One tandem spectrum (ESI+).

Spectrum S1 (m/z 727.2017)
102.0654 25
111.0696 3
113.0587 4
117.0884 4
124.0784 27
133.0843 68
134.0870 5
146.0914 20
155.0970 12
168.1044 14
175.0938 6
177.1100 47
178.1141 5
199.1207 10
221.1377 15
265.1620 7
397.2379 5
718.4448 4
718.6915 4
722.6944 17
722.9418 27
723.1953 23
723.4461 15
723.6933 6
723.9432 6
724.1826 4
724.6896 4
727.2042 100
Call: Low-mass fragments fit 102.0654 C3H8N3O+. No confident formula. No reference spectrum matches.

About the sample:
Organism: Homo sapiens
Mass spectrometer: maXis
Study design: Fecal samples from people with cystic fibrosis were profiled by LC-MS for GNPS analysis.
Material: feces
Clinical group: cystic fibrosis
Study: CF Fecal study
